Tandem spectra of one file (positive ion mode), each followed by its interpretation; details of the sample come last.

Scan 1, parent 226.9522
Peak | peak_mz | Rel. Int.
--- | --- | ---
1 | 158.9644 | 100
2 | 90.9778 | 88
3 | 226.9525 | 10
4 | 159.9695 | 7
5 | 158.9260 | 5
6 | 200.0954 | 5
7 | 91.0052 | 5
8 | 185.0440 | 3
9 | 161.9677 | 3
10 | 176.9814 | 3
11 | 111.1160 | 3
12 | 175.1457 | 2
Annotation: Likely salt cluster ion: C3HO4F3Na3+. Estimated probability 0.97. Retention time: 592 s.

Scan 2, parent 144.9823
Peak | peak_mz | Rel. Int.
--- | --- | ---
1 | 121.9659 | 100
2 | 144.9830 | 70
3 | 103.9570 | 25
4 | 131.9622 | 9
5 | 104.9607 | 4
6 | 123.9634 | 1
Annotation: Likely inorganic or metal-containing ion. Estimated probability 0.80. Retention time: 593 s.

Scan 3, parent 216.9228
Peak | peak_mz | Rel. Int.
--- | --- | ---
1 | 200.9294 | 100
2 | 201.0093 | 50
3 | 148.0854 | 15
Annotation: Ion formula probably C5H4Cl3O3+. Retention time: 594 s.

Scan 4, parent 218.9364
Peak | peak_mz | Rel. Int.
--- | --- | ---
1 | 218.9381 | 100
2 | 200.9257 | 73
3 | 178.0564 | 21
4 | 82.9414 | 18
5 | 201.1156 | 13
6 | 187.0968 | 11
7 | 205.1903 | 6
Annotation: Likely inorganic or metal-containing ion. This scan alone may not settle the call. Estimated probability 0.78. Retention time: 596 s.

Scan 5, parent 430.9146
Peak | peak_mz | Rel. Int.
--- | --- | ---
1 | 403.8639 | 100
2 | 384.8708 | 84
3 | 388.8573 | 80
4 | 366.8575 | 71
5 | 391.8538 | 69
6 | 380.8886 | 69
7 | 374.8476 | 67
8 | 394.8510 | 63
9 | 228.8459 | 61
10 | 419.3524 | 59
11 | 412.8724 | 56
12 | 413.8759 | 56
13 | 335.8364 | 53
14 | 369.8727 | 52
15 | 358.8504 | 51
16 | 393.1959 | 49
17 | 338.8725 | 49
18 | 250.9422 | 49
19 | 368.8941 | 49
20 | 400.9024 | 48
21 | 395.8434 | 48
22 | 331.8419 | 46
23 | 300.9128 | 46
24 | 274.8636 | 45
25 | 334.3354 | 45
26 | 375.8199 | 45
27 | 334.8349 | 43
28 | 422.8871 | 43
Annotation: Likely inorganic or metal-containing ion. This scan alone may not settle the call. Estimated probability 0.67. Retention time: 598 s.

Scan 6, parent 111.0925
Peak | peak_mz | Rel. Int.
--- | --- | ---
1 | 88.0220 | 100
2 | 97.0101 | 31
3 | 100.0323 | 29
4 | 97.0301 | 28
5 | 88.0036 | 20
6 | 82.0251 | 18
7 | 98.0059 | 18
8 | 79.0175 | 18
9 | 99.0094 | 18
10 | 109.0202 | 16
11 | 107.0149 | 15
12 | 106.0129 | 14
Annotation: Ion formula probably C6H11N2+. Much of the strong signal is not assigned to this ion. Retention time: 598 s.

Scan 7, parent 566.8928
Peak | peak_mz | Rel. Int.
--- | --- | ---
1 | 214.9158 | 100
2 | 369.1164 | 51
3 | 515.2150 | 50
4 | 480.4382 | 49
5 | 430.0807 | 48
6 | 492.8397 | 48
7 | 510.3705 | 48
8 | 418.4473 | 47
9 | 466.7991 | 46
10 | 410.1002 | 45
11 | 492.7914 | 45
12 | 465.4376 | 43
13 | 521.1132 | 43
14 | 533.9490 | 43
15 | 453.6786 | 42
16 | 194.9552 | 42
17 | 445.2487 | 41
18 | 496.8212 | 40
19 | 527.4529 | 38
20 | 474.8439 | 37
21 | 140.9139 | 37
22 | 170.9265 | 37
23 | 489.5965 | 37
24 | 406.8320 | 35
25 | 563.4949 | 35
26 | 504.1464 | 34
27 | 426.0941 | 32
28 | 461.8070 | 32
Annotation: Likely inorganic or metal-containing ion. This scan alone may not settle the call. Estimated probability 0.57. Retention time: 598 s.

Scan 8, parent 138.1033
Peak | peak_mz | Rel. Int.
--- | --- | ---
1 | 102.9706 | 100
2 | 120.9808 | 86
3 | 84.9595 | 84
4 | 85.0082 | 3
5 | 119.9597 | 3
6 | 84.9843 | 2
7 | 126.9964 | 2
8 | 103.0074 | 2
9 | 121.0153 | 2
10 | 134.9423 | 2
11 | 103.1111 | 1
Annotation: Likely formula C7H11N3 ([M+H]+, ion C7H12N3+). Much of the strong signal is not assigned to this ion. Retention time: 598 s.

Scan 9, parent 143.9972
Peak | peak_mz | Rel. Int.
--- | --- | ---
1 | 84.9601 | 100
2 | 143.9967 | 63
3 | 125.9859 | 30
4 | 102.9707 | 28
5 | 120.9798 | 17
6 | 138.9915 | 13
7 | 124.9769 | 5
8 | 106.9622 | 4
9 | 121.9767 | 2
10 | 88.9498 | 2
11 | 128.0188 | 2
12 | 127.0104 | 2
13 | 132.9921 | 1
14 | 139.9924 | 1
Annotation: Likely calcium adduct ion: CaC4H5N2Na+. Estimated probability 0.80. Retention time: 599 s.

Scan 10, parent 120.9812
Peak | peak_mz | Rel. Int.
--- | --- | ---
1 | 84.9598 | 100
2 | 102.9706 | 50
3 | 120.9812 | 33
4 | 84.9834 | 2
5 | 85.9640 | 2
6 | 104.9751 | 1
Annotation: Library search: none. No confident formula. Mass differences fit H2O to 102.9706, 2 H2O to 84.9598. Retention time: 600 s.

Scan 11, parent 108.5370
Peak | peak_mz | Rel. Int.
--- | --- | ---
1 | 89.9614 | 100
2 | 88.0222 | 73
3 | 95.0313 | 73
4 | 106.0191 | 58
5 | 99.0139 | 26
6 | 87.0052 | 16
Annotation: Likely inorganic or metal-containing ion. This scan alone may not settle the call. Estimated probability 0.78. Retention time: 601 s.

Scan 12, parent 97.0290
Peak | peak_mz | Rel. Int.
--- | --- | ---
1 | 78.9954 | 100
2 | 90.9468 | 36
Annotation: Ion formula probably C5H5O2+. This scan alone may not settle the call. Retention time: 601 s.

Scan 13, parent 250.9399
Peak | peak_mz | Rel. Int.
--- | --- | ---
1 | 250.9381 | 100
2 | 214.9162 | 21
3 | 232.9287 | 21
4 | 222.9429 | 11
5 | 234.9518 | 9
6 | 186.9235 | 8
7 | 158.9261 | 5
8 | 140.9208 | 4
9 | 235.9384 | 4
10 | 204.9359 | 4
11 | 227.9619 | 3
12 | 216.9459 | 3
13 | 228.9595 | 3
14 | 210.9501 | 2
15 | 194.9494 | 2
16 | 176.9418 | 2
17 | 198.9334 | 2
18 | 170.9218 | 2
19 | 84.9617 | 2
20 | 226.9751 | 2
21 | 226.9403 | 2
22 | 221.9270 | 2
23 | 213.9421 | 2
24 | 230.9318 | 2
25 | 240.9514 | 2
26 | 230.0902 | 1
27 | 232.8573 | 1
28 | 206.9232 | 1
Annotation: Likely inorganic or metal-containing ion. Estimated probability 0.80. Retention time: 601 s.

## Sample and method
Sample origin: Homo sapiens
MS platform: maXis
Preparation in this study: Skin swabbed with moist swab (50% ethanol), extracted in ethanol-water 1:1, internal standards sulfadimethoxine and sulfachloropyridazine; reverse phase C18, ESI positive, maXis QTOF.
Sample metadata: material: facial skin swab; method: C18 reverse phase, ESI positive, maXis; extract: ethanol-water 1:1; clinical group: healthy
Project: Shiseido skin samples
MassIVE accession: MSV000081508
